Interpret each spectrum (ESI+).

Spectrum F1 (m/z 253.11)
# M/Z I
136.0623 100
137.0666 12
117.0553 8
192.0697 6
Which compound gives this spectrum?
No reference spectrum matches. Formula: undetermined. Fragments with one fitting formula: 117.0553 C5H9O3+. RT = 193 s

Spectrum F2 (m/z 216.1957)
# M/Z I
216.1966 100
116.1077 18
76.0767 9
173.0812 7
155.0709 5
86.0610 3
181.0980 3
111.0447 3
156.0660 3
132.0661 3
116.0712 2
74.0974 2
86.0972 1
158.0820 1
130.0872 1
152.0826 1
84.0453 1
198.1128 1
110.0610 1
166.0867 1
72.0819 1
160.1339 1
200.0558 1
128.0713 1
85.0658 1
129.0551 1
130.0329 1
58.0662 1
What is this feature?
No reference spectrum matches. Formula: undetermined. Fragments with one fitting formula: 130.0872 C6H12NO2+, 116.1077 C6H14NO+, 116.0712 C5H10NO2+, 86.0972 C5H12N+, 86.0610 C4H8NO+, 76.0767 C3H10NO+, 74.0974 C4H12N+. RT = 194 s

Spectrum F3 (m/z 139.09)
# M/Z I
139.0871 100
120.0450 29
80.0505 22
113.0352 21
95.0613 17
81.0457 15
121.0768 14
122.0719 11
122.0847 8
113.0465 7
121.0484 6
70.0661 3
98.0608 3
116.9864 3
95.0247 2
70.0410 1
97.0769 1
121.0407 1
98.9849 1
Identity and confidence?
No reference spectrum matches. Formula: undetermined. RT = 194 s

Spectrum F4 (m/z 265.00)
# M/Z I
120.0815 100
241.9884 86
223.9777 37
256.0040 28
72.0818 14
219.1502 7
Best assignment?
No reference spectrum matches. Formula: undetermined. RT = 195 s

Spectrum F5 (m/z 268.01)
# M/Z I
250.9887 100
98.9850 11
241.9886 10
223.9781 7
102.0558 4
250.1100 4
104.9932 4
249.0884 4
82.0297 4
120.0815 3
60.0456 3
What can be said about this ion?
Reads as inorganic or metal-containing ion. RT = 195 s

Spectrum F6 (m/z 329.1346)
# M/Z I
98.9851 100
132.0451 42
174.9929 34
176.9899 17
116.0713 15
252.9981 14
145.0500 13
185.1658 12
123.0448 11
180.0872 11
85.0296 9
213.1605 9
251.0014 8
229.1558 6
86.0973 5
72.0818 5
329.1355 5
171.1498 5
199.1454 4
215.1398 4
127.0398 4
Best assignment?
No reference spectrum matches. Formula: undetermined. Fragments with one fitting formula: 123.0448 C7H7O2+, 116.0713 C5H10NO2+, 86.0973 C5H12N+, 85.0296 C4H5O2+, 72.0818 C4H10N+. RT = 195 s

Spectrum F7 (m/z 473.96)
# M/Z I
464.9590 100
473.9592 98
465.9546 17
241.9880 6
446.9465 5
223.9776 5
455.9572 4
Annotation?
Reads as inorganic or metal-containing ion. RT = 199 s

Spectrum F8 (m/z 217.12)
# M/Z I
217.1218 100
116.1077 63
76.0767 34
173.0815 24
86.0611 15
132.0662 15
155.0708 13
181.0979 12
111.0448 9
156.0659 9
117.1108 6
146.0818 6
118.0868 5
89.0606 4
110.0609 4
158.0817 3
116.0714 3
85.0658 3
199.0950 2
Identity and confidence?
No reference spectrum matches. Formula: undetermined. Fragments with one fitting formula: 146.0818 C6H12NO3+, 132.0662 C5H10NO3+, 118.0868 C5H12NO2+, 116.1077 C6H14NO+, 116.0714 C5H10NO2+, 111.0448 C6H7O2+, 110.0609 C6H8NO+, 89.0606 C4H9O2+, 86.0611 C4H8NO+, 85.0658 C5H9O+, 76.0767 C3H10NO+. RT = 199 s

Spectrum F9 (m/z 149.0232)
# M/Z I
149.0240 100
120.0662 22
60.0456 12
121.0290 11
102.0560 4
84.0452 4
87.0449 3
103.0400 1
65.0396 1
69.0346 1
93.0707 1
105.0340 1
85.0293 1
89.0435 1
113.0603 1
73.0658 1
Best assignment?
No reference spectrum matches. Formula: undetermined. Fragments with one fitting formula: 102.0560 C4H8NO2+, 87.0449 C4H7O2+, 84.0452 C4H6NO+. Often a marker: 84.0452 (glutamate or glutamine fragment); isomers are possible. RT = 200 s

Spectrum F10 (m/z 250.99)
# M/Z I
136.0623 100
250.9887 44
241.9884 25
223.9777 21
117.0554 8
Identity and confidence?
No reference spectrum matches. Formula: undetermined. RT = 203 s

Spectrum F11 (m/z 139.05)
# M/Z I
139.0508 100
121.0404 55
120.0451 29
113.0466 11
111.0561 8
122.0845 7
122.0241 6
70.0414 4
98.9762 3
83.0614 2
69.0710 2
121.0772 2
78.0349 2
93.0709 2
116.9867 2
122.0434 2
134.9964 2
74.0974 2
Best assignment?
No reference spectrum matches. Formula: undetermined. Fragments with one fitting formula: 111.0561 C5H7N2O+. RT = 212 s

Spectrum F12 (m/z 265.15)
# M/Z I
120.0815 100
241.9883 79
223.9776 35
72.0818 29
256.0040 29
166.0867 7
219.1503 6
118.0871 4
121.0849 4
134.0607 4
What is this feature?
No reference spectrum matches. Formula: undetermined. Fragments with one fitting formula: 120.0815 C8H10N+, 72.0818 C4H10N+. Often a marker: 120.0815 (phenylalanine immonium); isomers are possible. RT = 213 s

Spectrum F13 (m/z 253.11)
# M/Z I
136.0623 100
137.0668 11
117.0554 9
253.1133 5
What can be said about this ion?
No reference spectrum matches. Formula: undetermined. Fragments with one fitting formula: 117.0554 C5H9O3+. RT = 214 s

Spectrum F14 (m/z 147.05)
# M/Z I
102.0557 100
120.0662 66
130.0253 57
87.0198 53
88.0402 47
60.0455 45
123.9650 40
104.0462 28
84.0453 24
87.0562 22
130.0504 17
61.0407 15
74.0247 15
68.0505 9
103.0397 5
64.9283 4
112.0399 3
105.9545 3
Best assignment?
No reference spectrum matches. Formula: undetermined. RT = 215 s

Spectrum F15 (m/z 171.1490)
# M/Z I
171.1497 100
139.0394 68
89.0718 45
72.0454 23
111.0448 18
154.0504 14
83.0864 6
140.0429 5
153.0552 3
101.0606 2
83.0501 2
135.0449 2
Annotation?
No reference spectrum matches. Formula: undetermined. Fragments with one fitting formula: 89.0718 C3H9N2O+, 83.0864 C6H11+, 72.0454 C3H6NO+. RT = 217 s

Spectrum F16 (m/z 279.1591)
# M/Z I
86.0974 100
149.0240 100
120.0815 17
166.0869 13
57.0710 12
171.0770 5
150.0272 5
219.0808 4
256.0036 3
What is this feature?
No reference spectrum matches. Formula: undetermined. Fragments with one fitting formula: 120.0815 C8H10N+, 86.0974 C5H12N+. Often a marker: 120.0815 (phenylalanine immonium), 86.0974 (leucine or isoleucine immonium); isomers are possible. RT = 219 s

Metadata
Species: Avena barbata
MS platform: Q Exactive
Preparation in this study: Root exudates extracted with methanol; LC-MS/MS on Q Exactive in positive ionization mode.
Run details: time: 9 weeks; extract: methanol; material: root exudate; method: positive mode, MS/MS, Q Exactive; setting: hydroponic culture
Study: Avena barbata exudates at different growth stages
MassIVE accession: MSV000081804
